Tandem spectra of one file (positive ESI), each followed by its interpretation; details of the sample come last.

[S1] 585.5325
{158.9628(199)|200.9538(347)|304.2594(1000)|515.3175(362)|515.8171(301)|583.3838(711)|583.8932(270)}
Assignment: The ion is C36H70N2NaO2+. This scan alone may not settle the call. Much of the strong signal is not assigned to this ion. Retention 8.0 min.

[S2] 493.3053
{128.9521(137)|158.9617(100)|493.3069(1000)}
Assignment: Best ion formula, uncertain: C30H41N2O4+. This scan alone may not settle the call. Retention 8.0 min.

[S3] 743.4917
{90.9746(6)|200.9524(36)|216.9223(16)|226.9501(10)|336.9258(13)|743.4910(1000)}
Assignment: The ion is C38H72NaO12+. Another ion of the same compound would help confirm this. Retention 8.1 min.

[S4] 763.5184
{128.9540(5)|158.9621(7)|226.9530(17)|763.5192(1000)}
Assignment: Best ion formula, uncertain: C38H76NaO13+. This scan alone may not settle the call. Retention 8.2 min.

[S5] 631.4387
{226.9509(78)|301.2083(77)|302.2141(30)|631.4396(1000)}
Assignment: Best ion formula, uncertain: C32H64NaO10+. Another ion of the same compound would help confirm this. Retention 8.3 min.

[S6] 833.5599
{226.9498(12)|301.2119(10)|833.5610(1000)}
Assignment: Best ion formula, uncertain: C42H82NaO14+. Another ion of the same compound would help confirm this. Retention 8.3 min.

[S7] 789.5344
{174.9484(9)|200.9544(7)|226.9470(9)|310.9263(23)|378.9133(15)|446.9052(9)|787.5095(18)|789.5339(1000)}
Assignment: Best ion formula, uncertain: C40H78NaO13+. Another ion of the same compound would help confirm this. Retention 8.3 min.

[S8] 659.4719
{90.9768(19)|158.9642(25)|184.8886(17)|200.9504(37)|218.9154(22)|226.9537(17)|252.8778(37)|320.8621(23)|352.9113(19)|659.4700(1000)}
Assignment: Best ion formula, uncertain: C34H68NaO10+. Another ion of the same compound would help confirm this. Retention 8.9 min.

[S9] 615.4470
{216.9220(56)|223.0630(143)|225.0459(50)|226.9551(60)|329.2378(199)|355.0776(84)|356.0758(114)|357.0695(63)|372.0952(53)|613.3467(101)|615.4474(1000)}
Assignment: Reads as siloxane background ion. This scan alone may not settle the call. Confidence 0.84. Retention 8.9 min.

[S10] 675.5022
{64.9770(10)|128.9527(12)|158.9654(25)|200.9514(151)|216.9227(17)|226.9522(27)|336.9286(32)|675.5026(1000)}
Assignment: Reads as inorganic or metal-containing ion. Confidence 0.80. Retention 9.0 min.

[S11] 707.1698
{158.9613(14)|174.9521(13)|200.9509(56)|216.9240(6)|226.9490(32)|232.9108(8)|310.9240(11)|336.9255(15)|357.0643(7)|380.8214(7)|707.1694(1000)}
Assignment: Reads as siloxane background ion. This scan alone may not settle the call. Confidence 0.90. Retention 9.4 min.

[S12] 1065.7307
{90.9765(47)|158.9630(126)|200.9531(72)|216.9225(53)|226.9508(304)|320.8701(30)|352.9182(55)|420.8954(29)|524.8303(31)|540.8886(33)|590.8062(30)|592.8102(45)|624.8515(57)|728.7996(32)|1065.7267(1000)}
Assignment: Best ion formula, uncertain: C56H105O18+. Another ion of the same compound would help confirm this. Retention 9.5 min.

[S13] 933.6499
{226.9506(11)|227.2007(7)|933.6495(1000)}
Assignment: Best ion formula, uncertain: C48H94NaO15+. Another ion of the same compound would help confirm this. Retention 9.6 min.

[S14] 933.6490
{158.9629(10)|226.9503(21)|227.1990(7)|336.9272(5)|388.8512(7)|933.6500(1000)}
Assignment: Best ion formula, uncertain: C48H94NaO15+. Another ion of the same compound would help confirm this. Retention 9.6 min.

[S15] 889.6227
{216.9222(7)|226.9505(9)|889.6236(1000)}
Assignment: Best ion formula, uncertain: C46H90NaO14+. This scan alone may not settle the call. Retention 9.6 min.

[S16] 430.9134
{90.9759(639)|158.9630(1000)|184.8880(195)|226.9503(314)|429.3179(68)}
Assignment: Probably not a sample metabolite as such: salt cluster ion, C6H6O12Na7+. Confidence 0.84. Retention 9.7 min.

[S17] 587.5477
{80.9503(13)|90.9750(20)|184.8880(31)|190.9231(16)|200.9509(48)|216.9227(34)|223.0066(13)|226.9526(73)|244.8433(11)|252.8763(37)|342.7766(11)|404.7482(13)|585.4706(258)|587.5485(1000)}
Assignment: Reads as inorganic or metal-containing ion. Confidence 0.80. Retention 9.7 min.

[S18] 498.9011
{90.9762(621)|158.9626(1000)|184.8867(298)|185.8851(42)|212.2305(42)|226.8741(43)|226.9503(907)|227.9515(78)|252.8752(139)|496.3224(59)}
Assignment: Probably not a sample metabolite as such: salt cluster ion, C7H3O10F6Na6+. Confidence 0.96. Retention 9.7 min.

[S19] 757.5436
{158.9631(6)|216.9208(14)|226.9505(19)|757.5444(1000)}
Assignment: Best ion formula, uncertain: C40H78NaO11+. Another ion of the same compound would help confirm this. Retention 9.7 min.

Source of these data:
Source given for the study: Marine Sediment
Acquired on: impact
Study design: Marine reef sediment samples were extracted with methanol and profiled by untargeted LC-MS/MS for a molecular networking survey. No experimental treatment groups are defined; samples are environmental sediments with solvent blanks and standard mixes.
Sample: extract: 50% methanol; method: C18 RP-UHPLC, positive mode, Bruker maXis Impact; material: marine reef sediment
Dataset: SEED Sediment Samples Dec 2018
Repository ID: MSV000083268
